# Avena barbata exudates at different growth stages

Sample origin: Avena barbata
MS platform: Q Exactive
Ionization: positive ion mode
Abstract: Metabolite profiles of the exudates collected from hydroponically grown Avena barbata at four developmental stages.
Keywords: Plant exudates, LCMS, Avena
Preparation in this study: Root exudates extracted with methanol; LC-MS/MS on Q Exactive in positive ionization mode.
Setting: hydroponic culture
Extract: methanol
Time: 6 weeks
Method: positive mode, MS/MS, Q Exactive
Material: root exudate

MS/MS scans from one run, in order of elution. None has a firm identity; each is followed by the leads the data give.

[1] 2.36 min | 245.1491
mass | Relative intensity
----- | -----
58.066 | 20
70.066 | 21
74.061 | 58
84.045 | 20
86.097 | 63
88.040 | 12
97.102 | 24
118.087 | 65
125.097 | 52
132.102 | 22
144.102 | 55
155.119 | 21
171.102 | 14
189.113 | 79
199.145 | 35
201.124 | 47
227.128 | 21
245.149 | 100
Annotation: Low-mass fragments fit 155.119 C8H15N2O+, 125.097 C8H13O+, 118.087 C5H12NO2+, 97.102 C7H13+, 88.040 C3H6NO2+, 86.097 C5H12N+, 84.045 C4H6NO+, 74.061 C3H8NO+, 70.066 C4H8N+, 58.066 C3H8N+. Often a marker: 86.097 (leucine or isoleucine immonium), 84.045 (glutamate or glutamine fragment), 70.066 (proline immonium); isomers are possible. Formula: undetermined. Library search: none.

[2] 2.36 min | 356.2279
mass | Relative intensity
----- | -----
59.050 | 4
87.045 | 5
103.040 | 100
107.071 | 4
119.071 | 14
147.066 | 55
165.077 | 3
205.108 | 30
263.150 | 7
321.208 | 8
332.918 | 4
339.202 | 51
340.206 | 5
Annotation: Low-mass fragments fit 119.071 C5H11O3+, 103.040 C4H7O3+, 87.045 C4H7O2+. Formula: undetermined. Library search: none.

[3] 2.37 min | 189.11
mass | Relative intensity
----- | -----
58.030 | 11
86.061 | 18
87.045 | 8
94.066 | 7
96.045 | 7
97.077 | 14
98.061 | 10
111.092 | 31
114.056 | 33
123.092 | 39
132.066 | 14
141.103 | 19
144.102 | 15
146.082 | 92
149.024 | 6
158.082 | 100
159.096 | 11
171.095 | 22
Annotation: Low-mass fragments fit 146.082 C6H12NO3+, 132.066 C5H10NO3+, 123.092 C7H11N2+, 114.056 C5H8NO2+, 111.092 C6H11N2+, 97.077 C5H9N2+. Formula: undetermined. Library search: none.

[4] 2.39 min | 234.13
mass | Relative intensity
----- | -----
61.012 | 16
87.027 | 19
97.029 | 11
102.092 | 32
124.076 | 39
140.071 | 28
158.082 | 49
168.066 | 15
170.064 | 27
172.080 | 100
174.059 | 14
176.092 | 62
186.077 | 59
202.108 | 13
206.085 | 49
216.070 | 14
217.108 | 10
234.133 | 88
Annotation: Formula: undetermined. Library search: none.

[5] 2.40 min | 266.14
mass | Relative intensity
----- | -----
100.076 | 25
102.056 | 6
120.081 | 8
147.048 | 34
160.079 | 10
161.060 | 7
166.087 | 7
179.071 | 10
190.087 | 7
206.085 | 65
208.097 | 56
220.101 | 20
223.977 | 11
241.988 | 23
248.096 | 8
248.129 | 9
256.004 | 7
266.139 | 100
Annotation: Low-mass fragments fit 120.081 C8H10N+, 102.056 C4H8NO2+, 100.076 C5H10NO+. Formula: undetermined. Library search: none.

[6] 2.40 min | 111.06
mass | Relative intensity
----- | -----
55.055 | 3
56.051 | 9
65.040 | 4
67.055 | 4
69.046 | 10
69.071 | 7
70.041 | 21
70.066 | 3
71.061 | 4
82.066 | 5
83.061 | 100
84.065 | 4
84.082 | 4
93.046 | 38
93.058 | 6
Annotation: Formula: undetermined. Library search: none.

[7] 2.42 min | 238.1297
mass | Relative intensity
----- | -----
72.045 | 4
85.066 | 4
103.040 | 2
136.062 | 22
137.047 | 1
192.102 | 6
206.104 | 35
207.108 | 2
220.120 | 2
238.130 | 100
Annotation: Low-mass fragments fit 103.040 C4H7O3+, 85.066 C5H9O+, 72.045 C3H6NO+. Formula: undetermined. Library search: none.

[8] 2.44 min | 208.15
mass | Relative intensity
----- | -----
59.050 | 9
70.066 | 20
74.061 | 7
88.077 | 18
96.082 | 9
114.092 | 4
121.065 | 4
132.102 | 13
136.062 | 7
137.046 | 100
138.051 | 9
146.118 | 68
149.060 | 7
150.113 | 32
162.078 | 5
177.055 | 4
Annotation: Low-mass fragments fit 88.077 C4H10NO+, 74.061 C3H8NO+, 59.050 C3H7O+. Formula: undetermined. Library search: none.

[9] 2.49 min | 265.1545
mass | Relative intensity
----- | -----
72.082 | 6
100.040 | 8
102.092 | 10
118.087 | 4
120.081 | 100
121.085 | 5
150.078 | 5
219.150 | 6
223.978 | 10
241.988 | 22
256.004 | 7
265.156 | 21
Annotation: Low-mass fragments fit 120.081 C8H10N+, 102.092 C5H12NO+, 100.040 C4H6NO2+, 72.082 C4H10N+. Often a marker: 120.081 (phenylalanine immonium); isomers are possible. Formula: undetermined. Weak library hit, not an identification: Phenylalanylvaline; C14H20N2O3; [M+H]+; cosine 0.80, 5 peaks.

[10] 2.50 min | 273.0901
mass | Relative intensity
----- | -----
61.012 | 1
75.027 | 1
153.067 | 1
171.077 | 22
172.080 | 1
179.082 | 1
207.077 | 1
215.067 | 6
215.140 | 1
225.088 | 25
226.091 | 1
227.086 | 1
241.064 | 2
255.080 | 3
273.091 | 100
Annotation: Low-mass fragments fit 171.077 C7H11N2O3+. Formula: undetermined. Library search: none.

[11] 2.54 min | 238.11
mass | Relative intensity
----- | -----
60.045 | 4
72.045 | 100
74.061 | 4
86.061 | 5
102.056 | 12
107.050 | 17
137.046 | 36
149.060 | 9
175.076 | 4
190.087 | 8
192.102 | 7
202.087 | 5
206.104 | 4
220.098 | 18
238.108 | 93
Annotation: Low-mass fragments fit 107.050 C7H7O+, 102.056 C4H8NO2+, 72.045 C3H6NO+. Formula: undetermined. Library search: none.

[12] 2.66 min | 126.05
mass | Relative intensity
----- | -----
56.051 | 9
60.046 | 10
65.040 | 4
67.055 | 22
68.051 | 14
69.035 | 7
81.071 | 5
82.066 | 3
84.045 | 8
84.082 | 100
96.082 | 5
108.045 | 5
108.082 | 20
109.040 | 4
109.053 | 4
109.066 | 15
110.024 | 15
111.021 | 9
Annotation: Low-mass fragments fit 81.071 C6H9+, 67.055 C5H7+. Formula: undetermined. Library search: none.

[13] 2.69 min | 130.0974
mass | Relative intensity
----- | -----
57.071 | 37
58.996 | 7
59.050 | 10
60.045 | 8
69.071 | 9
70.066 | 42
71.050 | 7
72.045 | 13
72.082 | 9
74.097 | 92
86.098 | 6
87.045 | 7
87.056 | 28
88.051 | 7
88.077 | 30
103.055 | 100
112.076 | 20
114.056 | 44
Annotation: Low-mass fragments fit 88.077 C4H10NO+, 87.056 C3H7N2O+, 86.098 C5H12N+, 74.097 C4H12N+, 72.082 C4H10N+, 72.045 C3H6NO+, 71.050 C4H7O+, 70.066 C4H8N+, 60.045 C2H6NO+, 59.050 C3H7O+, 57.071 C4H9+. Often a marker: 70.066 (proline immonium); isomers are possible. Formula: undetermined. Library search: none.

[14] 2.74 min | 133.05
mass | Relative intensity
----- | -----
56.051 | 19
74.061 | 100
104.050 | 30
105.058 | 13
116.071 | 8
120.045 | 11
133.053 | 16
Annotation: Low-mass fragments fit 56.051 C3H6N+. Formula: undetermined. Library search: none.

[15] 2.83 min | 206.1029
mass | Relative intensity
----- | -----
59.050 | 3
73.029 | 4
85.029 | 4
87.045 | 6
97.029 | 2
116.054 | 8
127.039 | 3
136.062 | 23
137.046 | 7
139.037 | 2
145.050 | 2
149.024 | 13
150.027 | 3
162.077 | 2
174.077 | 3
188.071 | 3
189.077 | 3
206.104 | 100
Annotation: Low-mass fragments fit 87.045 C4H7O2+, 85.029 C4H5O2+, 73.029 C3H5O2+, 59.050 C3H7O+. Formula: undetermined. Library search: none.

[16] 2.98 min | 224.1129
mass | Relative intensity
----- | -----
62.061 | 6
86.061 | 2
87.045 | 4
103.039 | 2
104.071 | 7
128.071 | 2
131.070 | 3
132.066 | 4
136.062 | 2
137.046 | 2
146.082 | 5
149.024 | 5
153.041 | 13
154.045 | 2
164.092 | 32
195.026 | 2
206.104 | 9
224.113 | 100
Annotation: Low-mass fragments fit 146.082 C6H12NO3+, 132.066 C5H10NO3+, 104.071 C4H10NO2+, 103.039 C4H7O3+, 87.045 C4H7O2+, 86.061 C4H8NO+. Formula: undetermined. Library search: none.

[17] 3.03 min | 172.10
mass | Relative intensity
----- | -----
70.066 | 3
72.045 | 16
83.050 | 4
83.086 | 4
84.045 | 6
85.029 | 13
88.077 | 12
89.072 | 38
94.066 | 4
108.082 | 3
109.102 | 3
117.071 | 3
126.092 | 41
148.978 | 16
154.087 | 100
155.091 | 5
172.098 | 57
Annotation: Formula: undetermined. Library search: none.

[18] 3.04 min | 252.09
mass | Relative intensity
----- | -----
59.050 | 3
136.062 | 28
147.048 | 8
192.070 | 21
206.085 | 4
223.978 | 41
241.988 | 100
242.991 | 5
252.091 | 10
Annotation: Low-mass fragments fit 136.062 C5H6N5+. Often a marker: 136.062 (protonated adenine); isomers are possible. Formula: undetermined. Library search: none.

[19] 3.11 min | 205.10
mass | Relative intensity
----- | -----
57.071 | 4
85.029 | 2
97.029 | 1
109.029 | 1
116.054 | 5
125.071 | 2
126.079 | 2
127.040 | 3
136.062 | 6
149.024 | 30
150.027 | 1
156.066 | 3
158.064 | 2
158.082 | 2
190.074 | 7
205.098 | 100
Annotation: Low-mass fragments fit 85.029 C4H5O2+, 57.071 C4H9+. Formula: undetermined. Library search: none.

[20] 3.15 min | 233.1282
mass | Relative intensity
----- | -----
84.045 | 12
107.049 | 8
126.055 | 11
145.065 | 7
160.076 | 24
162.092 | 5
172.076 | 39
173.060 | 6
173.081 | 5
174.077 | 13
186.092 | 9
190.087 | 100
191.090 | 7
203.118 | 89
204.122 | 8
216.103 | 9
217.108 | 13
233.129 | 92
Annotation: Low-mass fragments fit 126.055 C6H8NO2+, 84.045 C4H6NO+. Formula: undetermined. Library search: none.

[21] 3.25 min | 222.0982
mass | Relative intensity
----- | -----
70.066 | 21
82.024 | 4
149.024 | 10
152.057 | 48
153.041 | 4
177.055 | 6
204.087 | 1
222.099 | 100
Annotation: Low-mass fragments fit 70.066 C4H8N+. Often a marker: 70.066 (proline immonium); isomers are possible. Formula: undetermined. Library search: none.

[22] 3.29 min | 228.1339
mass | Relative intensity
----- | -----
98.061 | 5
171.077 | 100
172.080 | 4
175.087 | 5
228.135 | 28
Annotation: Low-mass fragments fit 171.077 C7H11N2O3+. Formula: undetermined. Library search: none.

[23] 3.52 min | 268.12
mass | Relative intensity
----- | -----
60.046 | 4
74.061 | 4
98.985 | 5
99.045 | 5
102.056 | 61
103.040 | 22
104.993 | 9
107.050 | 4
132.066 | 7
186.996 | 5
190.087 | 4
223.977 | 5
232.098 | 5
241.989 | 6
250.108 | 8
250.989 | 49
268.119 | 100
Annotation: Low-mass fragments fit 132.066 C5H10NO3+, 107.050 C7H7O+, 103.040 C4H7O3+, 102.056 C4H8NO2+, 99.045 C5H7O2+, 74.061 C3H8NO+, 60.046 C2H6NO+. Formula: undetermined. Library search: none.

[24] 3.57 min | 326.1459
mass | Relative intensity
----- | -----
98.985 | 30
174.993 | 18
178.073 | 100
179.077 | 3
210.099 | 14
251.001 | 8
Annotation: Formula: undetermined. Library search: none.

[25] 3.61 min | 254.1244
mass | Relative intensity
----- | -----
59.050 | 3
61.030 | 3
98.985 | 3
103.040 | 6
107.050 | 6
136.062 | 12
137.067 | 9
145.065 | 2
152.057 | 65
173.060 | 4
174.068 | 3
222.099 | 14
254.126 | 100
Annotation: Low-mass fragments fit 103.040 C4H7O3+. Formula: undetermined. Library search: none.
